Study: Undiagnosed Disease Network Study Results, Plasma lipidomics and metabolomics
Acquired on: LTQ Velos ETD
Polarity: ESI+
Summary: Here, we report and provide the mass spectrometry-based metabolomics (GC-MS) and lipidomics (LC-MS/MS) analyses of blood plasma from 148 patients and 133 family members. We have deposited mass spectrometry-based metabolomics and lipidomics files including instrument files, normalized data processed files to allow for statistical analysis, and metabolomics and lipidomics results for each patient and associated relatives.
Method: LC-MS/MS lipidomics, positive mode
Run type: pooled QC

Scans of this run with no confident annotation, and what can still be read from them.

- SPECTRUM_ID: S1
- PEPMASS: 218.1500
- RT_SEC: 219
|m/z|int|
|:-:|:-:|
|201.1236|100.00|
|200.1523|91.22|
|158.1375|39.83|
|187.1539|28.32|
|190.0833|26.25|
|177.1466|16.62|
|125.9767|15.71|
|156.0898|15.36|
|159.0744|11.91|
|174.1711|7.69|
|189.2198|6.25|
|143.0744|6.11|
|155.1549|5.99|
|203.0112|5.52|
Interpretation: Neutral losses: NH3 to 201.1236.

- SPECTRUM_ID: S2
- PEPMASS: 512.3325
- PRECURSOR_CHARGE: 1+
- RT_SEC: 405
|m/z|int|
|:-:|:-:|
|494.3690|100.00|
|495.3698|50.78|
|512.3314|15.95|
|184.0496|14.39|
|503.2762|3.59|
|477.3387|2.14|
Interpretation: Best ion formula, uncertain: C24H51NO8P+. A better scan would help confirm this. Much of the strong signal is not assigned to this ion.

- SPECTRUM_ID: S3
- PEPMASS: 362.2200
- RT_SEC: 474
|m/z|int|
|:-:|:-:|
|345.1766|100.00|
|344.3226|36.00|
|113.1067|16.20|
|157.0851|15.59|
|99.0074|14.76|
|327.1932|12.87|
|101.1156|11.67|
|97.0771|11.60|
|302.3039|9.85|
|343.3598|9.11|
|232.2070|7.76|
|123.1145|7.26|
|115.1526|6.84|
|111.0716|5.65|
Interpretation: Small ions: 113.1067 C6H13N2+, 99.0074 C4H3O3+.

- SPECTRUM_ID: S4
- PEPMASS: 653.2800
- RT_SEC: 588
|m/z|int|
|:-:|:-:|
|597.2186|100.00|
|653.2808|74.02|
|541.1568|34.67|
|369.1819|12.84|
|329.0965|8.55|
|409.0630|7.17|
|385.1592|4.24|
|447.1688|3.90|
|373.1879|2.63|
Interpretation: Neutral losses: C4H8 to 597.2186. Candidate ion formulas, none certain: C36H40F3N2O6+, score 0.38.

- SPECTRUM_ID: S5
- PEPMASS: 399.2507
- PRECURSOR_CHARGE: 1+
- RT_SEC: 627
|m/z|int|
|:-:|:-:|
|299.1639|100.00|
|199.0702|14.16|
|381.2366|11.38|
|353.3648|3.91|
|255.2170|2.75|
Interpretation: The ion is C18H40O7P+. A better scan would help confirm this.

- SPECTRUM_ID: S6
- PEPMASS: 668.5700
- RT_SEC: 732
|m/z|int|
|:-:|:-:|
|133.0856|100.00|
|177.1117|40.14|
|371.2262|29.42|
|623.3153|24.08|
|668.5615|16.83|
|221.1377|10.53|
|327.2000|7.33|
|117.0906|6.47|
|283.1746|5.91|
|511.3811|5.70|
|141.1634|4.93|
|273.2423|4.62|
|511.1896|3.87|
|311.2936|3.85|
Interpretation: Small ions: 133.0856 C6H13O3+, 117.0906 C6H13O2+. Often a marker: 133.0856 (polyethylene glycol unit); isomers are possible.

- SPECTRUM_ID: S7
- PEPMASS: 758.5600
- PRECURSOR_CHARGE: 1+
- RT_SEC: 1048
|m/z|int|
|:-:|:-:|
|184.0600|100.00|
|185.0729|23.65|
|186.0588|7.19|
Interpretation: Candidate ion formulas, none certain: C42H82NO6P2+, score 0.14.

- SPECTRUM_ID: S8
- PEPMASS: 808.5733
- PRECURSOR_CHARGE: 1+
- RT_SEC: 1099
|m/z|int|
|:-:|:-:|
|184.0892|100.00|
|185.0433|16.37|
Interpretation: Best ion formula, uncertain: C46H81NO8P+. The selected precursor is its M+2 isotope peak.

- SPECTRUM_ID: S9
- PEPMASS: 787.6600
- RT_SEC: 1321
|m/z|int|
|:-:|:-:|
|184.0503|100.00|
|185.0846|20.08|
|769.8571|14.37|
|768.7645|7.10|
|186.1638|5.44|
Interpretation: Best ion formula, uncertain: C45H90N2O6P+. The selected precursor is its M+2 isotope peak.

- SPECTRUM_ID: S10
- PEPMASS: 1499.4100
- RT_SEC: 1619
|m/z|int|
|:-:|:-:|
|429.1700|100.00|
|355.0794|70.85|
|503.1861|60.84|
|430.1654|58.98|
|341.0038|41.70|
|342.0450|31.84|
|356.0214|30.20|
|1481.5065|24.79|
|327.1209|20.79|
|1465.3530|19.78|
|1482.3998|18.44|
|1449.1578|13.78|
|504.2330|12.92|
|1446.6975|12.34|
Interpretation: Likely siloxane background ion. A better scan would help confirm this. Confidence 0.89.
